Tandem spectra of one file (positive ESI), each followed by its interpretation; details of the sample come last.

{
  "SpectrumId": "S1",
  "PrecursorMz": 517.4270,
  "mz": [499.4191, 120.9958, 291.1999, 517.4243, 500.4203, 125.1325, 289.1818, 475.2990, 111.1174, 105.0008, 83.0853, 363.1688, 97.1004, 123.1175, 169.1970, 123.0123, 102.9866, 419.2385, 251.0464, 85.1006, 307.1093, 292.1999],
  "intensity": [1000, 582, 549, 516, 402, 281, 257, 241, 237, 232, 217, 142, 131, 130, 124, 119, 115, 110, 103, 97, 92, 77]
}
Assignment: Tentative composition C33H57O4+. This scan alone may not settle the call. Eluted at 527 s.

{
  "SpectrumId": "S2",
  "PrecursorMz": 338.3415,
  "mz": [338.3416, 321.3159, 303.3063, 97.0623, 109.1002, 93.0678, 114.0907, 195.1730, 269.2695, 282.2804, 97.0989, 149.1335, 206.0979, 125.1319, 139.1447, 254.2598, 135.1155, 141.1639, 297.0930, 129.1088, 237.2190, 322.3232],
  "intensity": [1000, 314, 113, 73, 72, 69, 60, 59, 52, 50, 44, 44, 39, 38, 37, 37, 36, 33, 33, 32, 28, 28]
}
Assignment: Probably FA 22:1 amide, C22H43NO, as [M+H]+. Eluted at 527 s.
Fragment ions: 109.1002: C8H13+ | 114.0907: C6H12NO+ | 125.1319: C9H17+ | 141.1639: C10H21+ | 149.1335: C11H17+ | 195.1730: C13H23O+ | 282.2804: C18H36NO+ | 303.3063: C22H39+ | 321.3159: C22H41O+ | 338.3416: C22H44NO+ (precursor)

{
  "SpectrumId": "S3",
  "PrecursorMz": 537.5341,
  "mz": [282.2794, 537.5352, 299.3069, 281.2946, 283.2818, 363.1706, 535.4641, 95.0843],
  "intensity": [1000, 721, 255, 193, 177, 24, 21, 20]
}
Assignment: [M+H]+ of C34H68N2O2; a weak lead is N-[2-(hexadecanoylamino)ethyl]hexadecanamide, CCCCCCCCCCCCCCCC(=O)NCCNC(=O)CCCCCCCCCCCCCCC or something close to it. Likely class: Fatty Acyls. Eluted at 528 s.
Fragment ions: 281.2946: C18H37N2+ | 282.2794: C18H36NO+ | 299.3069: C18H39N2O+ | 537.5352: C34H69N2O2+ (precursor)
Candidates for C34H68N2O2 [M+H]+, with the chance of each: N-[2-(hexadecanoylamino)ethyl]hexadecanamide, CCCCCCCCCCCCCCCC(=O)NCCNC(=O)CCCCCCCCCCCCCCC, p=67% | not listed, p=33%

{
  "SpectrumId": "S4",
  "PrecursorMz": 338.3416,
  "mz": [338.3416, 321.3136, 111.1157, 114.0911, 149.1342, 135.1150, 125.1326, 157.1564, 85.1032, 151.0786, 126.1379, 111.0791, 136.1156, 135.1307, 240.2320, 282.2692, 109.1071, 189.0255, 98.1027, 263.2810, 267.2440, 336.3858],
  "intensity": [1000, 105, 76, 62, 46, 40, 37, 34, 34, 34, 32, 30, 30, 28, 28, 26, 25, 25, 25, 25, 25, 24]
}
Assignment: The ion is C22H44NO+. Eluted at 530 s.

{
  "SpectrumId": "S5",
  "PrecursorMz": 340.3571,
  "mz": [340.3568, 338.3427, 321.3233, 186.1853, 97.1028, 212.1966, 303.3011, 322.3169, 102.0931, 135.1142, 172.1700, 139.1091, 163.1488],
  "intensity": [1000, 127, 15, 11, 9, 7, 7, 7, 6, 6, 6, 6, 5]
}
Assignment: Tentative composition C22H46NO+. Eluted at 532 s.

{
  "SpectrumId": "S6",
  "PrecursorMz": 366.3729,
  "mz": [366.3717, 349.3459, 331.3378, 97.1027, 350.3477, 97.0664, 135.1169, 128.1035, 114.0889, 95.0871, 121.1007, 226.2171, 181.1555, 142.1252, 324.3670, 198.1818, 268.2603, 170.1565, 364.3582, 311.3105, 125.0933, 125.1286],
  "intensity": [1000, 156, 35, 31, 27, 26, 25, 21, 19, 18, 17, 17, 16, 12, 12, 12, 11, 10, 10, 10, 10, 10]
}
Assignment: Tentative composition C24H48NO+. This scan alone may not settle the call. Eluted at 533 s.
Fragment ions: 121.1007: C9H13+ | 135.1169: C10H15+ | 226.2171: C14H28NO+ | 331.3378: C24H43+ | 349.3459: C24H45O+ | 366.3717: C24H48NO+ (precursor)

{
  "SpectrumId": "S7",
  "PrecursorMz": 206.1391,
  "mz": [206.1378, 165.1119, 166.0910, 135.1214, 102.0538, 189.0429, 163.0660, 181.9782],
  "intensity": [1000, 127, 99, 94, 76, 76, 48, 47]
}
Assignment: Tentative composition C9H20NO4+. Eluted at 534 s.

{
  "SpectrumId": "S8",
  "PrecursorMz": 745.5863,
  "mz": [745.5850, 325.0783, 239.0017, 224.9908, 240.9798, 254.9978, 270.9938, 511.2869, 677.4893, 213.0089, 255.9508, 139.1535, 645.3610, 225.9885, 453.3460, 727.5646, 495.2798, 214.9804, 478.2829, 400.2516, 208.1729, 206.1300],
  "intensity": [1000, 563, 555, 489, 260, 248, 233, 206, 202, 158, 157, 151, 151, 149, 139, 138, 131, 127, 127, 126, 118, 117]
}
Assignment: Tentative formulas, best first: C41H82N2O7P+ (score 0.12, explains 61%). Eluted at 535 s.

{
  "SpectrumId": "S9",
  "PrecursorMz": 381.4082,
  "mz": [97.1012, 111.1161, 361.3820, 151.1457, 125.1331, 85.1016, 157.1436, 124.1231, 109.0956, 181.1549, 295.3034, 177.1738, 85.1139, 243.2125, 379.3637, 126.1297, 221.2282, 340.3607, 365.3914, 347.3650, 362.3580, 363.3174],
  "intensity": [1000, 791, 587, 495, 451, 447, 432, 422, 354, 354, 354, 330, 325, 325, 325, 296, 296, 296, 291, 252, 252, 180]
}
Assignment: Tentative composition C26H53O+. This scan alone may not settle the call. Eluted at 536 s.

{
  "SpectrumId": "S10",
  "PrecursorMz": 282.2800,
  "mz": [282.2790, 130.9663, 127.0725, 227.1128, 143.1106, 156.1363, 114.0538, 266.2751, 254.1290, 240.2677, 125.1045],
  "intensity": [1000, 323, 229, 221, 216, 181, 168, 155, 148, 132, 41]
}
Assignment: Tentative composition C18H36NO+. Eluted at 538 s.

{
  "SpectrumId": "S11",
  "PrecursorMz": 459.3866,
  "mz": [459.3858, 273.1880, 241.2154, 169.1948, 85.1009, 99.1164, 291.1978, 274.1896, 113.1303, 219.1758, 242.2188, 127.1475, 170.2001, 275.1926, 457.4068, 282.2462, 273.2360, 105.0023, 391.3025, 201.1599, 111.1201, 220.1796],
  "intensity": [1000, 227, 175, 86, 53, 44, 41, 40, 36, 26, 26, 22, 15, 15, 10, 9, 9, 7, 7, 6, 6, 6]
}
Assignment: C27H55O3S+; most likely C27H54O3S as [M+H]+. No structure assigned. Eluted at 539 s.
Fragment ions: 85.1009: C6H13+ | 99.1164: C7H15+ | 127.1475: C9H19+ | 169.1948: C12H25+ | 241.2154: C15H29O2+ | 273.1880: C15H29O2S+ | 291.1978: C15H31O3S+ | 459.3858: C27H55O3S+ (precursor)
Candidates for C27H54O3S [M+H]+, with the chance of each: CCCCCCCCCCCCOC(=O)CCS(=O)CCCCCCCCCCCC (in silico), p=13% | not listed, p=87%

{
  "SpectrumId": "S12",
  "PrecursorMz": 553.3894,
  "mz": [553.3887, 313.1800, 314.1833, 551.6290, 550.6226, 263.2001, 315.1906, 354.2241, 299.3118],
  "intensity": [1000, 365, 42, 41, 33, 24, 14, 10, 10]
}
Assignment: Tentative composition C30H58NaO5S+. Eluted at 539 s.
Fragment ions: 263.2001: C17H27O2+ | 313.1800: C15H30NaO3S+ | 553.3887: C30H58NaO5S+ (precursor)
Candidates for C30H58O5S [M+Na]+, with the chance of each: Didodecyl 3,3'-sulphinylbispropionate, CCCCCCCCCCCCOC(=O)CC[S+]([O-])CCC(=O)OCCCCCCCCCCCC, p=37% | not listed, p=63%

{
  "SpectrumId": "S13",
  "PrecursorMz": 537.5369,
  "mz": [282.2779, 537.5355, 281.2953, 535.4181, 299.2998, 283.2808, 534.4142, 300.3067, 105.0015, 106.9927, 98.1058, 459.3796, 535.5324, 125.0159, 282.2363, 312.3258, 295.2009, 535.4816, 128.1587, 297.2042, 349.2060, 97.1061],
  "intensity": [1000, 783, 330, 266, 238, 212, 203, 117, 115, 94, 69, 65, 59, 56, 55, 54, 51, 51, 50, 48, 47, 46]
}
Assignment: C34H69N2O2+; most likely C34H68N2O2 as [M+H]+. No structure assigned. Eluted at 540 s.
Fragment ions: 281.2953: C18H37N2+ | 282.2779: C18H36NO+ | 312.3258: C20H42NO+ | 537.5355: C34H69N2O2+ (precursor)
Candidates for C34H68N2O2 [M+H]+, with the chance of each: N-[2-(hexadecanoylamino)ethyl]hexadecanamide, CCCCCCCCCCCCCCCC(=O)NCCNC(=O)CCCCCCCCCCCCCCC, p=31% | 2-hexyl-N-[2-(2-hexyldecanoylamino)ethyl]decanamide, CCCCCCCCC(CCCCCC)C(=O)NCCNC(=O)C(CCCCCC)CCCCCCCC, p=4% | not listed, p=65%

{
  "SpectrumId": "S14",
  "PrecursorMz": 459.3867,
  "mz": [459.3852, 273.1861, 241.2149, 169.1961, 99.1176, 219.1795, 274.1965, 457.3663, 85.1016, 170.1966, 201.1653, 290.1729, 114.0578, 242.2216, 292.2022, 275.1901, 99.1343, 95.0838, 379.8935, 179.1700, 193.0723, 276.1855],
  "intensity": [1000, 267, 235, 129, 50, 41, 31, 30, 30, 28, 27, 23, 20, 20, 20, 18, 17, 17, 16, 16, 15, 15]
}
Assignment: Fragments with one fitting formula: 169.1961 C12H25+, 99.1176 C7H15+, 85.1016 C6H13+. Tentative formulas, best first: C30H51O3+ (score 0.32, explains 52%). Eluted at 540 s.

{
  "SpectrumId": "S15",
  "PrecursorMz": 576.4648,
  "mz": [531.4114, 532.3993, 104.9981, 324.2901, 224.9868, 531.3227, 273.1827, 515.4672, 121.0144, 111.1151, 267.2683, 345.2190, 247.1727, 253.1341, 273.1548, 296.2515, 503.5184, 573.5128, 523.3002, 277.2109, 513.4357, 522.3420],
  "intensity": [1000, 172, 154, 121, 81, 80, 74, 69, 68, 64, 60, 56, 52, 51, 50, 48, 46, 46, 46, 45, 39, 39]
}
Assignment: Tentative composition C32H66NO5S+. This scan alone may not settle the call. Eluted at 542 s.

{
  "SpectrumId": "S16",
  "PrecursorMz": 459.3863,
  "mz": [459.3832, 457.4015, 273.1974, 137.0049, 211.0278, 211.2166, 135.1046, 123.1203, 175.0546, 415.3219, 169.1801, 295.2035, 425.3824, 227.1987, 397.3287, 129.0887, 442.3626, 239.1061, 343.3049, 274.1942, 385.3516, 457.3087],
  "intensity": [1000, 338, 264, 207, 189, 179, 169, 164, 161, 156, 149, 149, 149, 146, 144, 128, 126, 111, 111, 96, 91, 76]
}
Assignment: Tentative composition C27H55O3S+. This scan alone may not settle the call. Eluted at 542 s.

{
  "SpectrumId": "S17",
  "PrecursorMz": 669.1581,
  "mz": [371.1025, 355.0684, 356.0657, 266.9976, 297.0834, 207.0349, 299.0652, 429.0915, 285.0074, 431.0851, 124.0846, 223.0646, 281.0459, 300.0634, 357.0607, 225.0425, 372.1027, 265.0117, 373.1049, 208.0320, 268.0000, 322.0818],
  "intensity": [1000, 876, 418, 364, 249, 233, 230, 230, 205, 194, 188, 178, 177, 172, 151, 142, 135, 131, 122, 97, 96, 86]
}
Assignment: Likely siloxane background ion. Eluted at 542 s.

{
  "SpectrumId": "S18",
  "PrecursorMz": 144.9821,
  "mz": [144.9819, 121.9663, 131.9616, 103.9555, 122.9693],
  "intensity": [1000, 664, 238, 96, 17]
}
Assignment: Likely inorganic or metal-containing ion. Eluted at 543 s.

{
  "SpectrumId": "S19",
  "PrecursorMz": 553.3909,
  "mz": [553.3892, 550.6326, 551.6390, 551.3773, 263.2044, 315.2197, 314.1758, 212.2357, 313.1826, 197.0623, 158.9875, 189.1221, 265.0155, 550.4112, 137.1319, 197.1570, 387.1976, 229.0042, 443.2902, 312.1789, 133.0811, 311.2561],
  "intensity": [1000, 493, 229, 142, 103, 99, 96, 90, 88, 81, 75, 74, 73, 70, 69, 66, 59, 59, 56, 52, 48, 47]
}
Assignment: Tentative composition C33H54NaO5+. This scan alone may not settle the call. Eluted at 543 s.

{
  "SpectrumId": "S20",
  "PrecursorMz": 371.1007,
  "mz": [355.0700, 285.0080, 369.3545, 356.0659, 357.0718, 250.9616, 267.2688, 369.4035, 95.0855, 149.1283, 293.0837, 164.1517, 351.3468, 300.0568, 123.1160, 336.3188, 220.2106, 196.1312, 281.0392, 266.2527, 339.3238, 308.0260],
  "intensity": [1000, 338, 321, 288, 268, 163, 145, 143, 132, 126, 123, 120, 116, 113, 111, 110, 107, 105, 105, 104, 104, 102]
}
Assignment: Likely siloxane background ion. This scan alone may not settle the call. Eluted at 543 s.

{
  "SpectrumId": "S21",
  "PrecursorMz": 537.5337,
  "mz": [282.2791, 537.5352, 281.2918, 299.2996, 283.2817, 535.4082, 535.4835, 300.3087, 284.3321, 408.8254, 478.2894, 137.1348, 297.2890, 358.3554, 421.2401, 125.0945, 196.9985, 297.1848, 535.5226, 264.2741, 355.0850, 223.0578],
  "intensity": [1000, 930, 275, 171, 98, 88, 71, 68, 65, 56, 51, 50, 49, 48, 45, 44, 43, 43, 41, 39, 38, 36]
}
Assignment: C34H69N2O2+; most likely C34H68N2O2 as [M+H]+. No structure assigned. This scan alone may not settle the call. Eluted at 544 s.
Fragment ions: 282.2791: C18H36NO+ | 284.3321: C19H42N+ | 297.2890: C18H37N2O+ | 537.5352: C34H69N2O2+ (precursor)
Candidates for C34H68N2O2 [M+H]+, with the chance of each: N-[2-(hexadecanoylamino)ethyl]hexadecanamide, CCCCCCCCCCCCCCCC(=O)NCCNC(=O)CCCCCCCCCCCCCCC, p=28% | 2-hexyl-N-[2-(2-hexyldecanoylamino)ethyl]decanamide, CCCCCCCCC(CCCCCC)C(=O)NCCNC(=O)C(CCCCCC)CCCCCCCC, p=3% | not listed, p=69%

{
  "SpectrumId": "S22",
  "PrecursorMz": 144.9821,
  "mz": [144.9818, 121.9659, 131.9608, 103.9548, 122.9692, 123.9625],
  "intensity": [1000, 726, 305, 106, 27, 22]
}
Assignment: Likely inorganic or metal-containing ion. This scan alone may not settle the call. Eluted at 544 s.

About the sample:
Organism or sample type: Homo sapiens
MS platform: maXis
Method: C18 reverse phase, ESI positive, maXis
Dentition stage: Mixed
Extract: methanol-water (4:1)
Material: saliva
Clinical group: severe dental caries
Study: Children Saliva
Keywords: Saliva Childhood Caries Health
